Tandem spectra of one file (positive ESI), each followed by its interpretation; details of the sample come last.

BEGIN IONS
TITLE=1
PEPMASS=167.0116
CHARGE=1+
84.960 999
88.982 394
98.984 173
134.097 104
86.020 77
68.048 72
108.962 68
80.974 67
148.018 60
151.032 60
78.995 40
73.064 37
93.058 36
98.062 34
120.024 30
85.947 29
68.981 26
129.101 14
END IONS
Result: Reads as inorganic or metal-containing ion. (p = 0.80). Elutes at 453 s.

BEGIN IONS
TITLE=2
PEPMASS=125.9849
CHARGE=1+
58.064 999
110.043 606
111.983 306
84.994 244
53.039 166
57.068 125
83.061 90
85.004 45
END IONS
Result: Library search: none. No confident formula. Elutes at 454 s.

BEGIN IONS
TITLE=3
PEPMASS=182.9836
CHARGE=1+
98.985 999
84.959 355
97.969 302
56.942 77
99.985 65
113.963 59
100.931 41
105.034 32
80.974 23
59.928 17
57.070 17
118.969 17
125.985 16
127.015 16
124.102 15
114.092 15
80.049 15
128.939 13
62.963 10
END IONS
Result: Reads as inorganic or metal-containing ion. (p = 0.80). Elutes at 456 s.

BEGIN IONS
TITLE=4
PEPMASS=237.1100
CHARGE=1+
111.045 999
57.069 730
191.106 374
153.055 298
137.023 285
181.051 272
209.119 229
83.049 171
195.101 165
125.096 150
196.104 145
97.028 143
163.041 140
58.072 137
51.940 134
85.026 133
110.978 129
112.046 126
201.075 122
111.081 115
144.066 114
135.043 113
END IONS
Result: Composition C13H17O4+; not identified further. Elutes at 456 s.

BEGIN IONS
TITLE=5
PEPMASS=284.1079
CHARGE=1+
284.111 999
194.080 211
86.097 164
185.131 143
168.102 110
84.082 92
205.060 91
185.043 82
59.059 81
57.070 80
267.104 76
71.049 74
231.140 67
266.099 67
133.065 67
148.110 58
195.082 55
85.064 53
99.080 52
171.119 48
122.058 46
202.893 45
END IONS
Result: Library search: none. No confident formula. Precursor loses H2O to 266.099, C6H10O5 to 122.058. By mass alone: 86.097 C5H12N+, 57.070 C4H9+. Elutes at 458 s.

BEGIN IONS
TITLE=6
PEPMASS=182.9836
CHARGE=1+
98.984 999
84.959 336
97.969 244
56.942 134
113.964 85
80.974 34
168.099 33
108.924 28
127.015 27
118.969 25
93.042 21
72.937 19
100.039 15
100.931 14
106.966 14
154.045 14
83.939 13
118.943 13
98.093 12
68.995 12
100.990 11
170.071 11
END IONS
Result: Reads as inorganic or metal-containing ion. (p = 0.80). Elutes at 459 s.

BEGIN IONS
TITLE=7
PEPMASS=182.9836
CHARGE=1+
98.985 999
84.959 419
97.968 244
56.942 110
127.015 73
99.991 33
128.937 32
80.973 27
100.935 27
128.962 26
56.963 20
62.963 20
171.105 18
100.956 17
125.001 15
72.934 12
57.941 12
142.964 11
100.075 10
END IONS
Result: Reads as inorganic or metal-containing ion. (p = 0.80). Elutes at 461 s.

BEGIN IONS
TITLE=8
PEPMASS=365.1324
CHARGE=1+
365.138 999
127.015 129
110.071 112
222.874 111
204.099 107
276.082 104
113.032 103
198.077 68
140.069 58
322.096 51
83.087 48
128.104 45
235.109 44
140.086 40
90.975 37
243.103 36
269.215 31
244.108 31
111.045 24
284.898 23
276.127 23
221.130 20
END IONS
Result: Ion formula probably C20H22NaO5+. Elutes at 463 s.

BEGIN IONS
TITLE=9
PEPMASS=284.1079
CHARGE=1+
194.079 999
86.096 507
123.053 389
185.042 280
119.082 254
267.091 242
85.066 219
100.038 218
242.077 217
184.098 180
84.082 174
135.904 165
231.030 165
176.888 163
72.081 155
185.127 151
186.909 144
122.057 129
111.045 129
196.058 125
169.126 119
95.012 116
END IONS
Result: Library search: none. No confident formula. Precursor loses C6H10O5 to 122.057. By mass alone: 111.045 C6H7O2+, 86.096 C5H12N+, 72.081 C4H10N+. Elutes at 464 s.

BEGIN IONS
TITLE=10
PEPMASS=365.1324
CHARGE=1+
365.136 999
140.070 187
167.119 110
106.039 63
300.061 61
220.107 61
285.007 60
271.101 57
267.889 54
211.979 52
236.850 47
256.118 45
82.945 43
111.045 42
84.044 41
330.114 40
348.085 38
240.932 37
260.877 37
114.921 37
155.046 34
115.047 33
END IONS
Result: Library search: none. No confident formula. By mass alone: 167.119 C9H15N2O+, 111.045 C6H7O2+, 84.044 C4H6NO+. Elutes at 466 s.

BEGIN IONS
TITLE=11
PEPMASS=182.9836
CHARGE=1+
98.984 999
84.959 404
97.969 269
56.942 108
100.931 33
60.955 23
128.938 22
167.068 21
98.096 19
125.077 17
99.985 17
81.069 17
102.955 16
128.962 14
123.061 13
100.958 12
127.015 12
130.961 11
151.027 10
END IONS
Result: Reads as inorganic or metal-containing ion. (p = 0.80). Elutes at 466 s.

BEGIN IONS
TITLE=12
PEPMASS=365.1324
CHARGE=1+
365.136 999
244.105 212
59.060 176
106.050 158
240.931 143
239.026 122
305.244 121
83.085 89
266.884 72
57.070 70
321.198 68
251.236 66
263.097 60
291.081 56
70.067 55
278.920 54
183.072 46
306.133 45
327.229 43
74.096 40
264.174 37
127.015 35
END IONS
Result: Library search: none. No confident formula. By mass alone: 106.050 C3H8NO3+, 74.096 C4H12N+, 59.060 C2H7N2+, 57.070 C4H9+. Elutes at 469 s.

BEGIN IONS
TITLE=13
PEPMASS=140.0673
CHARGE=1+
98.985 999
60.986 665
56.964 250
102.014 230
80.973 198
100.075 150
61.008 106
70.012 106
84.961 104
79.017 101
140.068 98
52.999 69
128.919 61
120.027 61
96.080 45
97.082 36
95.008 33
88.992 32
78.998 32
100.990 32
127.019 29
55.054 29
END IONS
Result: Ion formula probably C5H11NNaO2+. This ion alone may not settle the call. Much of the strong signal is not assigned to this ion. Elutes at 469 s.

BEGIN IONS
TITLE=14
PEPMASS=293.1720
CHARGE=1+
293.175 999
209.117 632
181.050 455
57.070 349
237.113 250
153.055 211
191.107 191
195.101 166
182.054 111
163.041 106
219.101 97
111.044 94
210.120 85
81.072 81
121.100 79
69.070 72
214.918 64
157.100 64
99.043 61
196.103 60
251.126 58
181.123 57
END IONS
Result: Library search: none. Candidate ion formulas, none certain: C17H25O4+ (67% of fragment height). The first would be C17H24O4 as [M+H]+. If C17H25O4+: fragment formulas: 237.113 C13H17O4+, 219.101 C13H15O3+, 209.117 C12H17O3+, 195.101 C11H15O3+, 191.107 C12H15O2+, 181.123 C11H17O2+, 181.050 C9H9O4+, 153.055 C8H9O3+, 111.044 C6H7O2+, 99.043 C5H7O2+, 69.070 C5H9+, 57.070 C4H9+. Precursor loses C4H8 to 237.113. Elutes at 471 s.

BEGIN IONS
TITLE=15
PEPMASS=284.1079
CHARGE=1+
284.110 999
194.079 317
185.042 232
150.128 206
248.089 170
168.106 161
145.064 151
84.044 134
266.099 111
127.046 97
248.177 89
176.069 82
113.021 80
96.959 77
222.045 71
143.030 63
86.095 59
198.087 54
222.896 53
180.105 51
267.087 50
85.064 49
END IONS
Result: Ion formula probably C11H19NNaO6+. (p = 0.63). Elutes at 471 s.
Peaks: 84.044 C4H6NO+ | 85.064 C5H9O+ | 113.021 C3H6NaO3+ | 176.069 C8H11NNaO2+ | 185.042 C6H10NaO5+ | 194.079 C8H13NNaO3+ | 266.099 C11H17NNaO5+ | 284.110 precursor

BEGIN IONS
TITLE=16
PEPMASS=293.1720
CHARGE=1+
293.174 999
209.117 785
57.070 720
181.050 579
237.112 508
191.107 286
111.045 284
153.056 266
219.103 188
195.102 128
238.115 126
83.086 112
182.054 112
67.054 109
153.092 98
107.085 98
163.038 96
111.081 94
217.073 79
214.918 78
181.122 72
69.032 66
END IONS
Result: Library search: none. Candidate ion formulas, none certain: C17H25O4+ (69% of fragment height). The first would be C17H24O4 as [M+H]+. If C17H25O4+: fragment formulas: 237.112 C13H17O4+, 209.117 C12H17O3+, 195.102 C11H15O3+, 191.107 C12H15O2+, 181.122 C11H17O2+, 181.050 C9H9O4+, 163.038 C9H7O3+, 153.092 C9H13O2+, 153.056 C8H9O3+, 111.081 C7H11O+, 111.045 C6H7O2+, 107.085 C8H11+, 83.086 C6H11+, 67.054 C5H7+, 57.070 C4H9+. Precursor loses C4H8 to 237.112. Elutes at 476 s.

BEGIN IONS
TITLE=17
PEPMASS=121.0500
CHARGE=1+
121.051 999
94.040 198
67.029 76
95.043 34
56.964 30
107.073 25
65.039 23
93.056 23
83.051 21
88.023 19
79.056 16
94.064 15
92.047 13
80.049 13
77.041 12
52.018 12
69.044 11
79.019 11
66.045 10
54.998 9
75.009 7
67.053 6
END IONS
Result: Likely Purine, c1ncc2nc[nH]c2n1 (C5H4N4, [M+H]+). This scan alone may not settle the call. (p = 0.78). Elutes at 476 s.
Ranked candidates for C5H4N4 [M+H]+: Purine, c1ncc2nc[nH]c2n1 (78%) | something else (22%)
Peaks: 52.018 C3H2N+ | 67.029 C3H3N2+ | 94.040 C4H4N3+ | 121.051 precursor

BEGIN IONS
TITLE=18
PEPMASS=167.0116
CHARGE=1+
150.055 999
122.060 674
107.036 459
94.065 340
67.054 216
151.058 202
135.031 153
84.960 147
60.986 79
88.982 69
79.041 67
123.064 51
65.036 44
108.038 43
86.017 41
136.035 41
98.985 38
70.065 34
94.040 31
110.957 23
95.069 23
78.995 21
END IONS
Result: Reads as inorganic or metal-containing ion. This scan alone may not settle the call. (p = 0.77). Elutes at 477 s.

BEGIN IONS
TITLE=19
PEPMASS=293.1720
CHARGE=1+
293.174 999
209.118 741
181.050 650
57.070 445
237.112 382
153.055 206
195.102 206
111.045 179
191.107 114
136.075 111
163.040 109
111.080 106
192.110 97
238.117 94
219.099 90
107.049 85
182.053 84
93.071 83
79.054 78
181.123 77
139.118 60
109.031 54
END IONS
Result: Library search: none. Candidate ion formulas, none certain: C17H25O4+ (75% of fragment height). The first would be C17H24O4 as [M+H]+. If C17H25O4+: peaks explained: 237.112 C13H17O4+, 209.118 C12H17O3+, 195.102 C11H15O3+, 191.107 C12H15O2+, 181.123 C11H17O2+, 181.050 C9H9O4+, 163.040 C9H7O3+, 153.055 C8H9O3+, 111.080 C7H11O+, 111.045 C6H7O2+, 107.049 C7H7O+, 93.071 C7H9+, 79.054 C6H7+, 57.070 C4H9+. Precursor loses C4H8 to 237.112. Elutes at 479 s.

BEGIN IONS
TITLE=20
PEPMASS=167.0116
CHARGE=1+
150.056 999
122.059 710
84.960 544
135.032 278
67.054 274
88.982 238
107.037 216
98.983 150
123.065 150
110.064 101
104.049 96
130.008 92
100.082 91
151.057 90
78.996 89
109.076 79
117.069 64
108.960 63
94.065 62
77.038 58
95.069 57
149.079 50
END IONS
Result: Reads as inorganic or metal-containing ion. This scan alone may not settle the call. (p = 0.78). Elutes at 479 s.

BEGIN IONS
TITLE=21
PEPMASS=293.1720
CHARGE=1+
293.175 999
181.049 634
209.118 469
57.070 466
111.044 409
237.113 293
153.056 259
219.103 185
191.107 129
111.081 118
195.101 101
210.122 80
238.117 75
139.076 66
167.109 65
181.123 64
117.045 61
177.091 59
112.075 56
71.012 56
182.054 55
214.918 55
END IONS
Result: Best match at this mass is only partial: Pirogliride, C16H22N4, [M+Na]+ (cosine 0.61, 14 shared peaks). Candidate ion formulas, none certain: C17H25O4+ (65% of fragment height). The first would be C17H24O4 as [M+H]+. If C17H25O4+: fragments: 237.113 C13H17O4+, 209.118 C12H17O3+, 195.101 C11H15O3+, 191.107 C12H15O2+, 181.049 C9H9O4+, 177.091 C11H13O2+, 153.056 C8H9O3+, 139.076 C8H11O2+, 111.081 C7H11O+, 111.044 C6H7O2+, 71.012 C3H3O2+, 57.070 C4H9+. Precursor loses C4H8 to 237.113. Elutes at 481 s.

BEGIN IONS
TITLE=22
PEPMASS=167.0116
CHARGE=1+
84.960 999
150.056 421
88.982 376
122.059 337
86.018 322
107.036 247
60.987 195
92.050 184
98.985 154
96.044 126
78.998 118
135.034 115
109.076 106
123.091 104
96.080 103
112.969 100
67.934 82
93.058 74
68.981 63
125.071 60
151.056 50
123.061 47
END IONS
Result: Reads as inorganic or metal-containing ion. This scan alone may not settle the call. (p = 0.78). Elutes at 481 s.

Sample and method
Organism: Streptomyces sp.
Sample: material: culture broth; extract: XAD resin adsorption; medium: GYM; strain: CBMAI 2043
Study: Endophytic Streptomyces sp. CBMAI 2043
Keywords: Streptomyces, endophytic, Citrus
